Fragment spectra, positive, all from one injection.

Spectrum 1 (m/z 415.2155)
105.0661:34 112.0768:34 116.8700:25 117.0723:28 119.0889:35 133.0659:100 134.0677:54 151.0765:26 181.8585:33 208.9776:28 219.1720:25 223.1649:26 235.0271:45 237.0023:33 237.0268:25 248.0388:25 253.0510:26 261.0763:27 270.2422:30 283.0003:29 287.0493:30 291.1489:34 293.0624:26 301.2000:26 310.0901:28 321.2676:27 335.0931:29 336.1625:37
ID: Tentative composition C24H31O6+. A better scan would help confirm this. Much of the strong signal is not assigned to this ion. Observed at 5.5 min.

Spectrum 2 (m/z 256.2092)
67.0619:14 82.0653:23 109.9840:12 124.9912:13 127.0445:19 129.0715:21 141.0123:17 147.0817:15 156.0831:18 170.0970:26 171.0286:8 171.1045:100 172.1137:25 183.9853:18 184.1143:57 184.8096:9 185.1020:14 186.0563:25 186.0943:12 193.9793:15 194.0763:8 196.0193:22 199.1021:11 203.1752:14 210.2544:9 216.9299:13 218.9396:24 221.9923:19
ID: Tentative composition C18H26N+. A better scan would help confirm this. Much of the strong signal is not assigned to this ion. Observed at 5.5 min.

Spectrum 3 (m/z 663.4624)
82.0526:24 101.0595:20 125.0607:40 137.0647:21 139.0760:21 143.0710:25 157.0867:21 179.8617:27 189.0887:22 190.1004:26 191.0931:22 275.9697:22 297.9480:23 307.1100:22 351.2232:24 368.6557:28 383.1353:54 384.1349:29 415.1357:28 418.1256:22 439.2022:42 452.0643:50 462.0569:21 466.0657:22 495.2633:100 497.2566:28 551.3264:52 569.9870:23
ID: Tentative composition C42H64O4P+. A better scan would help confirm this. Much of the strong signal is not assigned to this ion. Observed at 5.6 min.

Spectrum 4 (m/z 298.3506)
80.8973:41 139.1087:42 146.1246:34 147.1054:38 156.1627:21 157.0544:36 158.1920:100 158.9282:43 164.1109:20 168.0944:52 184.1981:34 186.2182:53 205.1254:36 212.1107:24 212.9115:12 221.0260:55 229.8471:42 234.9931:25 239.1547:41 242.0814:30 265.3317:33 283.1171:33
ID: Tentative composition C20H44N+. A better scan would help confirm this. Much of the strong signal is not assigned to this ion. Observed at 5.7 min.

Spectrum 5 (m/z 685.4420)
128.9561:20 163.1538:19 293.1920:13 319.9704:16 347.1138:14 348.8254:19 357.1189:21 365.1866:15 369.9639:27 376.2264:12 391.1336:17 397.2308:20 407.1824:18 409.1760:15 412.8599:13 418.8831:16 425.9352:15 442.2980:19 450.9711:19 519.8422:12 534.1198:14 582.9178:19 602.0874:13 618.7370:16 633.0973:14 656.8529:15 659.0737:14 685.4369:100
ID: Tentative composition C42H63NaO4P+. This ion alone may not settle the call. Much of the strong signal is not assigned to this ion. Observed at 5.8 min.

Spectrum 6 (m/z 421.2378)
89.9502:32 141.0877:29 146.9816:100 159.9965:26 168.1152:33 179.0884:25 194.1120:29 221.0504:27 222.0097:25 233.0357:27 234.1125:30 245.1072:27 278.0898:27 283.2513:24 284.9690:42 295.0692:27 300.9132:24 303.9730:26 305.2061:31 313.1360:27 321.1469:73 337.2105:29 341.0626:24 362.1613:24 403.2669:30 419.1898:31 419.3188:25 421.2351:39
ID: Tentative composition C18H39NaO7P+. A better scan would help confirm this. Much of the strong signal is not assigned to this ion. Observed at 5.9 min.

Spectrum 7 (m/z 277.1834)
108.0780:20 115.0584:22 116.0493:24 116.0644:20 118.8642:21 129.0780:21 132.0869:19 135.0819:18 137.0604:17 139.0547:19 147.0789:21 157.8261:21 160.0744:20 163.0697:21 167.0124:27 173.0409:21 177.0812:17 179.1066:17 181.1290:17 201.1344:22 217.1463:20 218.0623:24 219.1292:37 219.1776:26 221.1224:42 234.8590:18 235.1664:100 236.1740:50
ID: Tentative composition C17H25O3+. A better scan would help confirm this. Much of the strong signal is not assigned to this ion. Observed at 6.0 min.

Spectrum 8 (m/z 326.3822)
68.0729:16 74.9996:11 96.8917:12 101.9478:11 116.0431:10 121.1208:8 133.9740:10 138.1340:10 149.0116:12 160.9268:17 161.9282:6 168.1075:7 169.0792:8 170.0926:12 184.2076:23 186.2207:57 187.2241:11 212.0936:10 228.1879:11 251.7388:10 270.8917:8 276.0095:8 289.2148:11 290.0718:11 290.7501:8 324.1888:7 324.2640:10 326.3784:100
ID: Tentative composition C22H48N+. A better scan would help confirm this. Observed at 6.1 min.

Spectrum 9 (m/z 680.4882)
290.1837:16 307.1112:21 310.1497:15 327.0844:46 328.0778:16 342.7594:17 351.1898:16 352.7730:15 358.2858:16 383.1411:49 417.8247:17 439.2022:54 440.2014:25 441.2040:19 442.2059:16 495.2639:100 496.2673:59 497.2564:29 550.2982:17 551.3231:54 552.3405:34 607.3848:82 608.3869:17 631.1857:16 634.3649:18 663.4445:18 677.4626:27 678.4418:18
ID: Tentative composition C42H67NO4P+. This ion alone may not settle the call. Observed at 6.8 min.
Peak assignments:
- 663.4445 = C42H64O4P+
- 607.3848 = C38H56O4P+
- 551.3231 = C34H48O4P+
- 495.2639 = C30H40O4P+
- 440.2014 = C25H31NO4P+
- 439.2022 = C26H32O4P+
- 383.1411 = C22H24O4P+
- 290.1837 = C14H29NO3P+

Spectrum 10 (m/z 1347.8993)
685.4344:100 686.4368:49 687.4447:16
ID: Tentative composition C84H126NaO8P2+. This ion alone may not settle the call. Much of the strong signal is not assigned to this ion. Observed at 6.8 min.

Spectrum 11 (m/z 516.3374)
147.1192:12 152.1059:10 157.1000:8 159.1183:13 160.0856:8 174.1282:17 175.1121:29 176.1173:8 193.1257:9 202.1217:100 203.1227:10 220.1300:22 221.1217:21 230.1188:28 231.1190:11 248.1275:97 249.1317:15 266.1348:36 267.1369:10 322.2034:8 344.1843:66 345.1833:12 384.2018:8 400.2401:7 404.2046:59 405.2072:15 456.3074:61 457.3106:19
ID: Likely formula C28H47NO6 ([M+Na]+, ion C28H47NNaO6+). Observed at 7.3 min.
Peak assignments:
- 456.3074 = C26H43NNaO4+
- 404.2046 = C20H31NNaO6+
- 400.2401 = C22H35NNaO4+
- 344.1843 = C18H27NNaO4+
- 322.2034 = C18H28NO4+
- 231.1190 = C9H20NaO5+
- 230.1188 = C14H16NO2+
- 175.1121 = C12H15O+
- 174.1282 = C12H16N+

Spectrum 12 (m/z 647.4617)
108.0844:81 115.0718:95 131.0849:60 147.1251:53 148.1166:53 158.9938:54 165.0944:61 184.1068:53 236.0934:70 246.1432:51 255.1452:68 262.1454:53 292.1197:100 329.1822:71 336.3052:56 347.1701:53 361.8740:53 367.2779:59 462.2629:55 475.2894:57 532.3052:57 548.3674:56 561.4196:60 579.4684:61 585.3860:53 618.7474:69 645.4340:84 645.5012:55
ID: Tentative composition C42H64O3P+. A better scan would help confirm this. Much of the strong signal is not assigned to this ion. Observed at 7.4 min.

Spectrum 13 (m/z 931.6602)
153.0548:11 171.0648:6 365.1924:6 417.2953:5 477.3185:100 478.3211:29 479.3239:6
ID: Tentative composition C52H92NaO12+. This ion alone may not settle the call. Observed at 7.9 min.
Peak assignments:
- 171.0648 = C8H11O4+
- 153.0548 = C8H9O3+

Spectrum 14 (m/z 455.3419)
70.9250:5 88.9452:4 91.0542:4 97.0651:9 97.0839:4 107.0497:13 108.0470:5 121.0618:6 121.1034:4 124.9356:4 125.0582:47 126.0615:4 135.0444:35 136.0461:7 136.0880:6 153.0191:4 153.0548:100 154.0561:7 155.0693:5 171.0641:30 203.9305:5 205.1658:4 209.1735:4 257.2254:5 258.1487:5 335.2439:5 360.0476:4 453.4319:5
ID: Tentative composition C26H47O6+. This ion alone may not settle the call. Observed at 7.9 min.
Peak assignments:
- 335.2439 = C17H35O6+
- 171.0641 = C8H11O4+
- 155.0693 = C8H11O3+
- 153.0548 = C8H9O3+
- 153.0191 = C7H5O4+
- 135.0444 = C8H7O2+
- 125.0582 = C7H9O2+
- 107.0497 = C7H7O+
- 97.0651 = C6H9O+
- 91.0542 = C7H7+

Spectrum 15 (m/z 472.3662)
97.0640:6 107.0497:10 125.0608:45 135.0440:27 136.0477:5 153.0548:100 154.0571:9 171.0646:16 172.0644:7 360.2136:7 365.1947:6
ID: Likely formula C26H46O6 ([M+NH4]+, ion C26H50NO6+). Observed at 7.9 min.
Peak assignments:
- 171.0646 = C8H11O4+
- 153.0548 = C8H9O3+
- 135.0440 = C8H7O2+
- 125.0608 = C7H9O2+
- 107.0497 = C7H7O+
- 97.0640 = C6H9O+

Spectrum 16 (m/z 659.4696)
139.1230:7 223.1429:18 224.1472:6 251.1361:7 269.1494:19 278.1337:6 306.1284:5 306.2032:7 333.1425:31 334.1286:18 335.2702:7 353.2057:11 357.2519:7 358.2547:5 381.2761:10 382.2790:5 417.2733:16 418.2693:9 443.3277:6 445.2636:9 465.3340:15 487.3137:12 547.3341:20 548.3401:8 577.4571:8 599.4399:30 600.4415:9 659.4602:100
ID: Likely formula C36H64N2O7 ([M+Na]+, ion C36H64N2NaO7+). Observed at 7.9 min.
Peak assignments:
- 659.4602 = precursor
- 547.3341 = C28H48N2NaO7+
- 487.3137 = C26H44N2NaO5+
- 445.2636 = C23H38N2NaO5+
- 382.2790 = C18H40NO7+
- 278.1337 = C13H21NNaO4+
- 139.1230 = C8H15N2+

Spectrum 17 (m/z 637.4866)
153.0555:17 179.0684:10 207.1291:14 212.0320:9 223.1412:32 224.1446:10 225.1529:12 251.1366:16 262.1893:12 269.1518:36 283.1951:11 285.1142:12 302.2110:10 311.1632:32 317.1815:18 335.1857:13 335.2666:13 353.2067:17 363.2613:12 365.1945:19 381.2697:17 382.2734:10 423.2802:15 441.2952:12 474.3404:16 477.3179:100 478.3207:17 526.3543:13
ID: Likely formula C36H64N2O7 ([M+H]+, ion C36H65N2O7+). This ion alone may not settle the call. Observed at 7.9 min.
Peak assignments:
- 477.3179 = C28H45O6+
- 474.3404 = C25H48NO7+
- 441.2952 = C23H41N2O6+
- 423.2802 = C23H39N2O5+
- 365.1945 = C20H29O6+
- 363.2613 = C21H35N2O3+
- 353.2067 = C18H29N2O5+
- 335.2666 = C20H35N2O2+
- 335.1857 = C19H27O5+
- 311.1632 = C20H23O3+
- 302.2110 = C19H28NO2+
- 251.1366 = C13H19N2O3+
- 179.0684 = C10H11O3+
- 153.0555 = C8H9O3+

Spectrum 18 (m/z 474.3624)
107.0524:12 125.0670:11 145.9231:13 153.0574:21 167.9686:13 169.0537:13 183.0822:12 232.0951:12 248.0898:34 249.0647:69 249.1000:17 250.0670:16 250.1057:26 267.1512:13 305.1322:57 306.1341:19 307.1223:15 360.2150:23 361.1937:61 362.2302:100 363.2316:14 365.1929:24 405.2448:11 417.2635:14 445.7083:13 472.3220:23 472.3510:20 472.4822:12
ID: Tentative composition C26H50NO6+. What was isolated is the M+2 isotope of that ion. Observed at 8.0 min.

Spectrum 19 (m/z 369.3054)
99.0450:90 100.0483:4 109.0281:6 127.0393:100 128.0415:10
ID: Tentative composition C22H41O4+. Observed at 8.0 min.
Peak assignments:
- 127.0393 = C6H7O3+
- 109.0281 = C6H5O2+
- 99.0450 = C5H7O2+

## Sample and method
Instrument: maXis
Study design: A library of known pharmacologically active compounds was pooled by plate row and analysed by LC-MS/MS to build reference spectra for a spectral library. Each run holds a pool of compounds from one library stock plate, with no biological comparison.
Extract: methanol
Run type: standard
Dose: 10 µM
Title: NIH Pharmacologically Active Library
MassIVE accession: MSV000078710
